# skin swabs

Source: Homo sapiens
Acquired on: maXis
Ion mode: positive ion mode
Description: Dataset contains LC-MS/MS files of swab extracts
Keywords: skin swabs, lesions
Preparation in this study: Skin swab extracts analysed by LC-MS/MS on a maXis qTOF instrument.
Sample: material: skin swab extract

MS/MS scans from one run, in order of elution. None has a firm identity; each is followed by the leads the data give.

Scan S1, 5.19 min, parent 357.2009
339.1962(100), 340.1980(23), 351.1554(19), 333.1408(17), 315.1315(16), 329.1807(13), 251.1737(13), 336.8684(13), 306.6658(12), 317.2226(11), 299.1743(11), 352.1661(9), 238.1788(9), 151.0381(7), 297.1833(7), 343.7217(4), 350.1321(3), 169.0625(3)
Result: Best ion formula, uncertain: C20H30NaO4+. This scan alone may not settle the call.

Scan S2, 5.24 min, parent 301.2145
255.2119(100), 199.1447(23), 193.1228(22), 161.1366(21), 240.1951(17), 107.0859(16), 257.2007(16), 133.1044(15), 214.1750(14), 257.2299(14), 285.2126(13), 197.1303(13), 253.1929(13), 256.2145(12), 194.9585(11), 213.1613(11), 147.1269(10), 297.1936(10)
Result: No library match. Formula candidates: C20H29O2+ (score 0.44, explains 40%). Low-mass fragments fit 107.0859 C8H11+.

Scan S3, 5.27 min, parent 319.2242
319.2275(100) = C20H31O3+ (precursor), 273.2218(15) = C19H29O+, 149.0984(11), 274.2263(8), 111.1175(5) = C8H15+, 245.2257(5) = C18H29+, 97.1009(4) = C7H13+, 231.1734(4) = C16H23O+, 255.2085(4) = C19H27+, 163.1097(3) = C11H15O+, 99.1235(3), 185.1327(3) = C14H17+, 87.1082(3), 256.2108(3), 193.1210(3) = C12H17O2+, 214.1410(2), 213.1683(2), 197.1404(2)
Result: Best ion formula, uncertain: C20H31O3+. (p = 0.87)

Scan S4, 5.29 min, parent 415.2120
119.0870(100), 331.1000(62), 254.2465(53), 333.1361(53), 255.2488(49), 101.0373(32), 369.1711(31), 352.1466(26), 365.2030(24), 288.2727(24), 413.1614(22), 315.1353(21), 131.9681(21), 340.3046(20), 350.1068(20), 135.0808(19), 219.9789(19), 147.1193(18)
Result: Best ion formula, uncertain: C24H31O6+. This scan alone may not settle the call. Much of the strong signal is not assigned to this ion.

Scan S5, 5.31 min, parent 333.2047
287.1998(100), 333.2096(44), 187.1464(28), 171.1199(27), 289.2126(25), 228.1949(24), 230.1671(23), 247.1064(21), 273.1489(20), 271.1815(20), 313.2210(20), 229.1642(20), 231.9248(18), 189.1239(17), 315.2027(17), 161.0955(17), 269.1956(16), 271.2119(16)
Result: Likely formula C20H28O4 ([M+H]+, ion C20H29O4+). Much of the strong signal is not assigned to this ion.

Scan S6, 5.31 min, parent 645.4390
305.2142(100), 367.1869(57), 113.1328(42) = C8H17+, 221.1196(42) = C10H21O3S+, 249.1521(41) = C12H25O3S+, 235.1355(34) = C11H23O3S+, 193.0889(33) = C8H17O3S+, 97.0994(23) = C7H13+, 179.0770(22), 207.1084(22), 331.1040(21), 263.1680(19) = C13H27O3S+, 236.1386(17), 327.2065(16), 306.2260(15), 165.0590(15) = C6H13O3S+, 143.0013(13) = C2H7O5S+, 377.7275(13)
Result: Best ion formula, uncertain: C32H69O8S2+. This scan alone may not settle the call. (p = 0.88)

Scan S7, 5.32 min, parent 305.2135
97.1020(100) = C7H13+, 83.0872(62) = C6H11+, 85.1023(59) = C6H13+, 111.1176(59) = C8H15+, 179.0725(55), 193.0909(29), 113.1321(29) = C8H17+, 303.2335(28), 109.1007(28) = C8H13+, 257.2257(19), 125.1301(19), 151.0412(16), 193.1225(16) = C12H17O2+, 234.1133(16), 84.0910(16), 207.1009(16) = C12H15O3+, 140.1543(14), 235.1368(13)
Result: Best ion formula, uncertain: C19H29O3+. This scan alone may not settle the call. (p = 0.68)

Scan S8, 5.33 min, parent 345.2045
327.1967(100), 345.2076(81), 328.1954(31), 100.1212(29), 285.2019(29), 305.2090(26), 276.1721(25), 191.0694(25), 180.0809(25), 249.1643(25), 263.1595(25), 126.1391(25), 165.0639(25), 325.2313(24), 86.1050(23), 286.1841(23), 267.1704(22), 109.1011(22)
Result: Best ion formula, uncertain: C21H29O4+. Much of the strong signal is not assigned to this ion.

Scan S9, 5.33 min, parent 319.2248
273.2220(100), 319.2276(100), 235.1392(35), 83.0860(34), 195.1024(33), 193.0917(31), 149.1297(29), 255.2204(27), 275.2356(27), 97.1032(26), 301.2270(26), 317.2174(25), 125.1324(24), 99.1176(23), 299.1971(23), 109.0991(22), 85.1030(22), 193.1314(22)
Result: Best ion formula, uncertain: C20H31O3+.

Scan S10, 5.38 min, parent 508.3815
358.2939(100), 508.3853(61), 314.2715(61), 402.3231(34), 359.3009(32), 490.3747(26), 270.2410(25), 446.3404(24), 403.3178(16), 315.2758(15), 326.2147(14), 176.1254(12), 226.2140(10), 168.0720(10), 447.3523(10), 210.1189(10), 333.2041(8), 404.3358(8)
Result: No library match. No confident formula. Neutral losses: H2O to 490.3747.

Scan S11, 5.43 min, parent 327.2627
327.2642(100) = C18H35N2O3+ (precursor), 128.0718(48) = C6H10NO2+, 127.0881(41) = C6H11N2O+, 145.0972(37) = C6H13N2O2+, 226.2139(6) = C14H28NO+, 146.1029(6), 309.2500(6) = C18H33N2O2+, 268.2592(5), 129.0921(5), 227.2196(5), 130.0759(3), 289.2198(3), 258.2048(3) = C14H28NO3+, 174.9919(3), 129.0723(2), 139.0765(2) = C8H11O2+, 311.1591(2), 148.1083(2)
Result: Best ion formula, uncertain: C18H35N2O3+. This scan alone may not settle the call. (p = 0.72)

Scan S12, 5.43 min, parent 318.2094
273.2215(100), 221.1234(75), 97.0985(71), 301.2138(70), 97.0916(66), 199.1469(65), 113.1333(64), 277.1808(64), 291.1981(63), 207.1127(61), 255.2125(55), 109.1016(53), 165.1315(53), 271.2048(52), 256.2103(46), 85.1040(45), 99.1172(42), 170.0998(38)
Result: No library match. No confident formula. Neutral losses: HCN to 291.1981. Low-mass fragments fit 113.1333 C8H17+, 109.1016 C8H13+, 99.1172 C7H15+.

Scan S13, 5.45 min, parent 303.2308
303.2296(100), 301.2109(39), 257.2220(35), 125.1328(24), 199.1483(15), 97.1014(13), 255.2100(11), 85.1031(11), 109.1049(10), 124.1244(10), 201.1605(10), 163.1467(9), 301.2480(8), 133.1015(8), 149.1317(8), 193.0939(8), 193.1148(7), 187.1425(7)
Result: The ion is C20H31O2+.

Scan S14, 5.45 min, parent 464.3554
226.2167(100) = C14H28NO+, 464.3576(69) = C24H50NO7+ (precursor), 227.2189(27), 462.3716(10), 421.1574(9), 293.1855(9), 403.1458(8), 114.0944(8), 101.0625(8), 462.8038(7), 368.2603(7) = C17H38NO7+, 133.0830(7), 339.1725(6), 147.1042(6), 446.2979(6), 277.1691(6), 220.1494(5), 402.3320(5)
Result: [M+H]+ of C24H49NO7; probably CCCCCCCCCCCC(=O)NCCOCCOCCOCCOCCOCCO or a near isomer. This scan alone may not settle the call. (p = 0.74).
Candidates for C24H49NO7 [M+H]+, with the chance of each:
- CCCCCCCCCCCC(=O)NCCOCCOCCOCCOCCOCCO (0.74)
- something else (0.26)

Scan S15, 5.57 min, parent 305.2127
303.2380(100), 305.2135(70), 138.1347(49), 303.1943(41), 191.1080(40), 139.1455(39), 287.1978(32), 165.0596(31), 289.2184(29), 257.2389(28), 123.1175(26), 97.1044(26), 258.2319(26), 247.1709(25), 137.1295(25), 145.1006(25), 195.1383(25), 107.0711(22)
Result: Best ion formula, uncertain: C16H33O3S+. This scan alone may not settle the call.

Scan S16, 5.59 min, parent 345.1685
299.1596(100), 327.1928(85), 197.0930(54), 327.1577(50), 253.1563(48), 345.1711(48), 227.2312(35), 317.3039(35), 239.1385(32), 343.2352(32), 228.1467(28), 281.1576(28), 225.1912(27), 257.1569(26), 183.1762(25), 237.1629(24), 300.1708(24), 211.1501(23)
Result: Best ion formula, uncertain: C20H25O5+. Much of the strong signal is not assigned to this ion.

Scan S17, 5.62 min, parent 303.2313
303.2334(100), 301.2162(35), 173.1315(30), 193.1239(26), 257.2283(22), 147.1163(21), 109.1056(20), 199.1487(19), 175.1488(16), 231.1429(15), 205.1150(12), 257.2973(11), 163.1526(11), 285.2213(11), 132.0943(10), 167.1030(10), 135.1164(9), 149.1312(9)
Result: The ion is C20H31O2+.

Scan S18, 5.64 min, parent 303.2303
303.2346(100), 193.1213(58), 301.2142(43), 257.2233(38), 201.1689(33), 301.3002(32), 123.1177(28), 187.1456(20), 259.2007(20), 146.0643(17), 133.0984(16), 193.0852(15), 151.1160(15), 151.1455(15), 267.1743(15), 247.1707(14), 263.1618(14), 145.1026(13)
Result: Likely formula C20H30O2 ([M+H]+, ion C20H31O2+).

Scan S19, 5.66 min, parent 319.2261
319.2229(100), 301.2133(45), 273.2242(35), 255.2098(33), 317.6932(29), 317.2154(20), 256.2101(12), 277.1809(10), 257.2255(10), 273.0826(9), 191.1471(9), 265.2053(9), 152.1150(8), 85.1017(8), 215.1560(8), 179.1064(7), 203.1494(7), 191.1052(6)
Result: Likely formula C20H30O3 ([M+H]+, ion C20H31O3+).

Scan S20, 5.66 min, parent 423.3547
320.2949(100) = C21H38NO+, 321.2993(28), 423.3562(22) = C25H47N2O3+ (precursor), 314.2699(11) = C18H36NO3+, 306.2761(8) = C20H36NO+, 421.1351(6), 256.1914(6) = C14H26NO3+, 221.1640(6) = C13H21N2O+, 247.2421(6) = C18H31+, 83.0829(6), 405.2971(5), 421.2685(5), 104.0705(4) = C4H10NO2+, 381.1554(4), 220.1455(4), 322.2956(3), 359.1909(3), 377.1527(3)
Result: Best ion formula, uncertain: C25H47N2O3+. (p = 0.73).
Candidates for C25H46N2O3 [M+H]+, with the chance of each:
- CCCCCC=CCC=CCCCCCCCC(=O)NCCC[N+](C)(C)CC(=O)[O-] (0.54)
- something else (0.46)

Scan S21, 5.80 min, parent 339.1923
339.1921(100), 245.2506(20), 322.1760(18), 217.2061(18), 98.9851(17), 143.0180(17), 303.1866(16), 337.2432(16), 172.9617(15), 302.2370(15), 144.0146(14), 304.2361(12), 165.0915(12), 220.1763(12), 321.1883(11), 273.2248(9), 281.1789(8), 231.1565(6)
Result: The ion is C20H28NaO3+. Another ion of the same compound would help confirm this. Much of the strong signal is not assigned to this ion.

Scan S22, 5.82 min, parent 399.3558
296.2946(100) = C19H38NO+, 399.3571(27) = C23H47N2O3+ (precursor), 297.2963(18), 298.3022(4)
Result: Likely formula C23H46N2O3 ([M+H]+, ion C23H47N2O3+). This scan alone may not settle the call. (p = 0.77).
Candidates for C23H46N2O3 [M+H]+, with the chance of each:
- pendecamaine, CCCCCCCCCCCCCCCC(=O)NCCC[N+](C)(C)CC(=O)[O-] (0.44)
- something else (0.56)

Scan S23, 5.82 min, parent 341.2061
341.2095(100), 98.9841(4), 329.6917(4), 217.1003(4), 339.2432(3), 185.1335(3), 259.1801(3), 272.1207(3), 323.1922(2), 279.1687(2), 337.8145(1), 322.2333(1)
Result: The ion is C20H30NaO3+. Another ion of the same compound would help confirm this.

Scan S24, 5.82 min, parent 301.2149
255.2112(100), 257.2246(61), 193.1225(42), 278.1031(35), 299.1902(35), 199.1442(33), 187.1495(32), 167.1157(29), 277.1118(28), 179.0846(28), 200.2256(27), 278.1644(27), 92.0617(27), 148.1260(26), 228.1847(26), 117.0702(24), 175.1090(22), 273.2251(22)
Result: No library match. Formula candidates: C20H29O2+ (score 0.63, explains 49%). Assuming C20H29O2+: assigned ions: 257.2246 C19H29+, 255.2112 C19H27+, 193.1225 C12H17O2+, 187.1495 C14H19+, 117.0702 C9H9+. Neutral losses: CO2 to 257.2246, CH2O2 to 255.2112.

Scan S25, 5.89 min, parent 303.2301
303.2318(100) = C20H31O2+ (precursor), 301.2172(18), 257.2283(15) = C19H29+, 193.1238(15) = C12H17O2+, 109.1020(9) = C8H13+, 258.2327(7), 201.1641(7) = C15H21+, 179.1086(6) = C11H15O2+, 149.1312(6) = C11H17+, 173.1322(5) = C13H17+, 123.1174(4) = C9H15+, 255.2140(4), 285.2198(4) = C20H29O+, 125.1324(3) = C9H17+, 147.1153(3) = C11H15+, 133.1030(3), 165.1280(3) = C11H17O+, 194.1230(2)
Result: Best ion formula, uncertain: C20H31O2+. (p = 0.80)
